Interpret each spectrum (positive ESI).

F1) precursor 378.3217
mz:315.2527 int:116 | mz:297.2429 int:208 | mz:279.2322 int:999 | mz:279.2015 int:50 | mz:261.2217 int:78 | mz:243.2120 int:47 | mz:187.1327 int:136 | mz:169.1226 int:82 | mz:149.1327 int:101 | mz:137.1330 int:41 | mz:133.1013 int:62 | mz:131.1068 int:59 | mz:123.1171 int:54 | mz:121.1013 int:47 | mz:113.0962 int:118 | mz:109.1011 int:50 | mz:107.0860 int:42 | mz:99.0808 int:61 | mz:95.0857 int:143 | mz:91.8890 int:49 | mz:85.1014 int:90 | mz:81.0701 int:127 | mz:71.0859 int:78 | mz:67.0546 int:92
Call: Likely formula C20H40O5 ([M+NH4]+, ion C20H44NO5+). Likely class: Fatty Acyls. It comes off at 9.9 min.
Annotated peaks: 67.0546 C5H7+ | 71.0859 C5H11+ | 81.0701 C6H9+ | 85.1014 C6H13+ | 95.0857 C7H11+ | 99.0808 C6H11O+ | 107.0860 C8H11+ | 109.1011 C8H13+ | 113.0962 C7H13O+ | 121.1013 C9H13+ | 123.1171 C9H15+ | 131.1068 C7H15O2+ | 133.1013 C10H13+ | 137.1330 C10H17+ | 149.1327 C11H17+ | 169.1226 C10H17O2+ | 187.1327 C10H19O3+ | 261.2217 C18H29O+ | 279.2322 C18H31O2+ (C2H13NO3 lost) | 297.2429 C18H33O3+ (C2H11NO2 lost) | 315.2527 C18H35O4+ (C2H9NO lost)

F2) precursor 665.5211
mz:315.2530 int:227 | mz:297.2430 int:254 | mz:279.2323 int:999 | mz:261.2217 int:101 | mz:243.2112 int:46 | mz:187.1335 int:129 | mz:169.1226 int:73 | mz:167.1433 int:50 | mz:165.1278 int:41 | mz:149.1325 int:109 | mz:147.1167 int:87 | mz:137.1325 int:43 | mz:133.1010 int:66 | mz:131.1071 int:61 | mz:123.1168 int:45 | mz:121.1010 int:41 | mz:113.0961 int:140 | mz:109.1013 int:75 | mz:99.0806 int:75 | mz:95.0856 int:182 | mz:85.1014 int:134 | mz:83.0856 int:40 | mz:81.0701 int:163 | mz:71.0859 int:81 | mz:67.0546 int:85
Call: Tentative composition C36H73O10+. It comes off at 10.0 min.
Annotated peaks: 67.0546 C5H7+ | 71.0859 C5H11+ | 81.0701 C6H9+ | 83.0856 C6H11+ | 85.1014 C6H13+ | 95.0856 C7H11+ | 99.0806 C6H11O+ | 109.1013 C8H13+ | 113.0961 C7H13O+ | 121.1010 C9H13+ | 123.1168 C9H15+ | 131.1071 C7H15O2+ | 133.1010 C10H13+ | 137.1325 C10H17+ | 147.1167 C11H15+ | 149.1325 C11H17+ | 165.1278 C11H17O+ | 167.1433 C11H19O+ | 169.1226 C10H17O2+ | 187.1335 C10H19O3+ | 243.2112 C18H27+ | 261.2217 C18H29O+ | 279.2323 C18H31O2+ | 297.2430 C18H33O3+ | 315.2530 C18H35O4+

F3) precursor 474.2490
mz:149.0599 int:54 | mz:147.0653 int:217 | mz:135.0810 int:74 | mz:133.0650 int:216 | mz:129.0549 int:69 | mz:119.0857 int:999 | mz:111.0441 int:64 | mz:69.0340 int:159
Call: Tentative composition C26H36NO7+. This ion alone may not settle the call. It comes off at 10.5 min.
Annotated peaks: 69.0340 C4H5O+ | 111.0441 C6H7O2+ | 119.0857 C9H11+ | 129.0549 C6H9O3+ | 133.0650 C9H9O+ | 135.0810 C9H11O+ | 147.0653 C6H11O4+ | 149.0599 C9H9O2+

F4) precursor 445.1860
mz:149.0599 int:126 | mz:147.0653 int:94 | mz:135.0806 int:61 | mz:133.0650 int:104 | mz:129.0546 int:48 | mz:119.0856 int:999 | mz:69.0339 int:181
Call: Likely formula C24H28O8 ([M+H]+, ion C24H29O8+). It comes off at 9.7 min.
Annotated peaks: 69.0339 C4H5O+ | 119.0856 C9H11+ | 129.0546 C6H9O3+ | 133.0650 C9H9O+ | 135.0806 C9H11O+ | 147.0653 C6H11O4+ | 149.0599 C9H9O2+

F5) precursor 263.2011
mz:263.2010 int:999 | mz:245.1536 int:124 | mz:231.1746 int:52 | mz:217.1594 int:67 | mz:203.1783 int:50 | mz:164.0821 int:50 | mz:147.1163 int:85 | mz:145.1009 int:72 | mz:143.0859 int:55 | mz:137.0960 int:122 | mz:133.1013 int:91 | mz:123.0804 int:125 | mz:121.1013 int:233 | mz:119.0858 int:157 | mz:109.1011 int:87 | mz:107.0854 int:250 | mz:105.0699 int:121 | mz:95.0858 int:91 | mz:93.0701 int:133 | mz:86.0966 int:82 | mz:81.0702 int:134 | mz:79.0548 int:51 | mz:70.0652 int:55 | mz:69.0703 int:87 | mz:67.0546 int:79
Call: Losses from the precursor: CH4O to 231.1746, C2H6O to 217.1594. Small ions: 145.1009 C11H13+, 137.0960 C9H13O+, 133.1013 C10H13+, 123.0804 C8H11O+, 121.1013 C9H13+, 119.0858 C9H11+, 109.1011 C8H13+, 107.0854 C8H11+, 105.0699 C8H9+, 95.0858 C7H11+, 93.0701 C7H9+, 86.0966 C5H12N+, 81.0702 C6H9+, 79.0548 C6H7+, 70.0652 C4H8N+, 69.0703 C5H9+, 67.0546 C5H7+. Formula: undetermined. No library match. It comes off at 10.3 min.

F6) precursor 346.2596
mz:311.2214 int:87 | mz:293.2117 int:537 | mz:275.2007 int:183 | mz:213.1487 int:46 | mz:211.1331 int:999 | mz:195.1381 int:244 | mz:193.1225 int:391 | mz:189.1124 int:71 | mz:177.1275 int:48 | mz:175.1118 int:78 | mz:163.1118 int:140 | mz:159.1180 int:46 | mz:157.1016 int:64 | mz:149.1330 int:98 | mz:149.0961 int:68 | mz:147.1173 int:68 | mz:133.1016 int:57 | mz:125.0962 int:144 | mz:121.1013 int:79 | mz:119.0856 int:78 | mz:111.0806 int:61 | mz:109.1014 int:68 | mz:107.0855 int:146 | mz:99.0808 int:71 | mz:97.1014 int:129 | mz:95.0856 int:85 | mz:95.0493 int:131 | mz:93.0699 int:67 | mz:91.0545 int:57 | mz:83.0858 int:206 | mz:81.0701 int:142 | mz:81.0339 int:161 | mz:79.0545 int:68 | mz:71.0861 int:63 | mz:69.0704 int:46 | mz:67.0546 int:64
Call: Likely formula C18H32O5 ([M+NH4]+, ion C18H36NO5+). It comes off at 9.9 min.
Annotated peaks: 67.0546 C5H7+ | 69.0704 C5H9+ | 71.0861 C5H11+ | 79.0545 C6H7+ | 81.0339 C5H5O+ | 81.0701 C6H9+ | 83.0858 C6H11+ | 91.0545 C7H7+ | 93.0699 C7H9+ | 95.0493 C6H7O+ | 95.0856 C7H11+ | 97.1014 C7H13+ | 99.0808 C6H11O+ | 107.0855 C8H11+ | 109.1014 C8H13+ | 111.0806 C7H11O+ | 119.0856 C9H11+ | 121.1013 C9H13+ | 125.0962 C8H13O+ | 133.1016 C10H13+ | 147.1173 C11H15+ | 149.0961 C10H13O+ | 149.1330 C11H17+ | 157.1016 C12H13+ | 163.1118 C11H15O+ | 175.1118 C12H15O+ | 177.1275 C12H17O+ | 189.1124 C9H17O4+ | 213.1487 C12H21O3+ | 275.2007 C18H27O2+ (H9NO3 lost) | 293.2117 C18H29O3+ (2 H2O + NH3 lost) | 311.2214 C18H31O4+ (H2O + NH3 lost)

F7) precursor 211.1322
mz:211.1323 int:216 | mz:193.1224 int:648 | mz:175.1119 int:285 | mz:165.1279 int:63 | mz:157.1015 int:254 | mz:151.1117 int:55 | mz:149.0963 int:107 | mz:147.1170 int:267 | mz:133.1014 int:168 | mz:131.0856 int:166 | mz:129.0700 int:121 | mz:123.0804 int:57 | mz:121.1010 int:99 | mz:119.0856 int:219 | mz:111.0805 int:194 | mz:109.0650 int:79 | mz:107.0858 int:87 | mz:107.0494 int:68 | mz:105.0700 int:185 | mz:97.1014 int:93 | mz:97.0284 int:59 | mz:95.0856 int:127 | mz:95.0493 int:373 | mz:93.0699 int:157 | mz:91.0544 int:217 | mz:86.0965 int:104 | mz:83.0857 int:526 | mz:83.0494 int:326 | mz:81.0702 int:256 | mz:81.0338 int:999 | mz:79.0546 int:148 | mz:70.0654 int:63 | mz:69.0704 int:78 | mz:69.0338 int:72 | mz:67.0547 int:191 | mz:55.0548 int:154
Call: Losses from the precursor: H2O to 193.1224, 2 H2O to 175.1119, 3 H2O to 157.1015, CH2O2 + H2O to 147.1170. Small ions: 165.1279 C11H17O+, 151.1117 C10H15O+, 149.0963 C10H13O+, 147.1170 C11H15+, 133.1014 C10H13+, 123.0804 C8H11O+, 121.1010 C9H13+, 119.0856 C9H11+, 111.0805 C7H11O+, 109.0650 C7H9O+, 107.0858 C8H11+, 107.0494 C7H7O+, 105.0700 C8H9+, 97.1014 C7H13+, 97.0284 C5H5O2+, 95.0856 C7H11+, 95.0493 C6H7O+, 93.0699 C7H9+, 91.0544 C7H7+, 86.0965 C5H12N+, 83.0857 C6H11+, 83.0494 C5H7O+, 81.0702 C6H9+, 81.0338 C5H5O+, 79.0546 C6H7+, 69.0704 C5H9+, 69.0338 C4H5O+, 67.0547 C5H7+, 55.0548 C4H7+. Formula: undetermined. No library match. It comes off at 9.8 min.

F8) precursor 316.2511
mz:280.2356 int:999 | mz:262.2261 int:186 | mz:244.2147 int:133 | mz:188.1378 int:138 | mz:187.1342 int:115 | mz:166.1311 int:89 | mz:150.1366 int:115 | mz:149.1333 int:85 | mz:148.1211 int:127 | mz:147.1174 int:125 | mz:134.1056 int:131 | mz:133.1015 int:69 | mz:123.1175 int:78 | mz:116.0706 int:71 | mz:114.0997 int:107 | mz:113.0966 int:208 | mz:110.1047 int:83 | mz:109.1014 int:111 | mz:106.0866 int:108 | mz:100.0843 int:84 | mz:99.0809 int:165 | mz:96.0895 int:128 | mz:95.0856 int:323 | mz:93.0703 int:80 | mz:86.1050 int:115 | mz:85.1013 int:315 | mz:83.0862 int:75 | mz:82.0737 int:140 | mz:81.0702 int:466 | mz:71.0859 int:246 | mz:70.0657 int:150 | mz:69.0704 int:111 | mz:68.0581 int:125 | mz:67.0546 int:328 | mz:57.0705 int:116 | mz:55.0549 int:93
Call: Small ions: 123.1175 C9H15+, 116.0706 C5H10NO2+, 113.0966 C7H13O+, 109.1014 C8H13+, 106.0866 C4H12NO2+, 99.0809 C6H11O+, 95.0856 C7H11+, 93.0703 C7H9+, 85.1013 C6H13+, 83.0862 C6H11+, 81.0702 C6H9+, 71.0859 C5H11+, 70.0657 C4H8N+, 69.0704 C5H9+, 67.0546 C5H7+, 57.0705 C4H9+. Formula: undetermined. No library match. It comes off at 9.9 min.

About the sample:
Source given for the study: 818|Bacteroides thetaiotaomicron
Acquired on: Q Exactive
Sample metadata: medium: PSB; extract: C18 SPE, methanol-water (1:1); treatment: Lettuce extract; method: C18 reverse phase, positive mode, Q Exactive; time: 72 h
Study: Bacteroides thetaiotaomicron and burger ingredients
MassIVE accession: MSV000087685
